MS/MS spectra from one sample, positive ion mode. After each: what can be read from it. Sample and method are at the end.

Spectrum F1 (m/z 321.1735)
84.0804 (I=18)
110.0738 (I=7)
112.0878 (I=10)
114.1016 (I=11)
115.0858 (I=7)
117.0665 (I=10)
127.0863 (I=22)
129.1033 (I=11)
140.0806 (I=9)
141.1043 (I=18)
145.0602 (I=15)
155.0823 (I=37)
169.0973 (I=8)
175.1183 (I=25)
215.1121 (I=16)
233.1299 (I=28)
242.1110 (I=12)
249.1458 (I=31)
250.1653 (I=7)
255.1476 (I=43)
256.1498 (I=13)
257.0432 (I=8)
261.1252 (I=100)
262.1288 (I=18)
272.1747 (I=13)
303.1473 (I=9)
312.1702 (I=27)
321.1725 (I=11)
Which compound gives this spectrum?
Low-mass fragments fit 115.0858 C5H11N2O+, 114.1016 C5H12N3+, 84.0804 C5H10N+. Elutes at 1.0 min.

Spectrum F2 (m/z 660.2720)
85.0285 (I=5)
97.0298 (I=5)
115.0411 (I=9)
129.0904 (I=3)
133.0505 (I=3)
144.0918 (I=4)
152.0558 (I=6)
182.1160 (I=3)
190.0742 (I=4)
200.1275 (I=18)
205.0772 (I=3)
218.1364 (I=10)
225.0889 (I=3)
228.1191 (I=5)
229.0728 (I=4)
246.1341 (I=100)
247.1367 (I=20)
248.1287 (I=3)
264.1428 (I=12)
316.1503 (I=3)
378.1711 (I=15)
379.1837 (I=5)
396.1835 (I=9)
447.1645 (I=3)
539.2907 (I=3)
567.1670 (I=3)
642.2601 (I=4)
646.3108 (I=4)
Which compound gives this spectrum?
Low-mass fragments fit 85.0285 C4H5O2+. Elutes at 1.0 min.

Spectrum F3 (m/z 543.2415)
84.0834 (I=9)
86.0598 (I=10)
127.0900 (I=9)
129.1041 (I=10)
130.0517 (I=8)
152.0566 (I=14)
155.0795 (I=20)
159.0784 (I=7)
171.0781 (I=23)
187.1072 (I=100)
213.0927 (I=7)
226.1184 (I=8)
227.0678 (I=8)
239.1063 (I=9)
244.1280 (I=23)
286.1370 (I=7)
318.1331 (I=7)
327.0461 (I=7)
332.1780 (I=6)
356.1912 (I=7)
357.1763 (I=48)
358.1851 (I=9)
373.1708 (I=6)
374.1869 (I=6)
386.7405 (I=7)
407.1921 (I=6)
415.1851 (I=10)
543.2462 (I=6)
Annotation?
C22H35N6O10+; most likely C22H34N6O10 as [M+H]+. No structure assigned. This scan alone may not settle the call. Estimated probability 0.85. Elutes at 1.0 min.
Assigned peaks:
  543.2462: C22H35N6O10+ (precursor)
  374.1869: C11H28N5O9+
  373.1708: C15H25N4O7+
  358.1851: C17H28NO7+
  332.1780: C9H26N5O8+
  327.0461: C12H11N2O9+
  318.1331: C17H20NO5+
  239.1063: C16H15O2+
  227.0678: C10H7N6O+
  226.1184: C10H16N3O3+
  187.1072: C8H15N2O3+
  171.0781: C10H9N3+•
  155.0795: C5H9N5O+•
  152.0566: C5H6N5O+
  86.0598: C4H8NO+

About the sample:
Mass spectrometer: maXis
Method: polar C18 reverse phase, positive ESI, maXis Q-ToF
Run type: medium control
Strain: Olsenella sp. F0356
Time: 72 h anaerobic incubation
Medium: fecal culture medium with bile salts
Extract: methanol
Dataset: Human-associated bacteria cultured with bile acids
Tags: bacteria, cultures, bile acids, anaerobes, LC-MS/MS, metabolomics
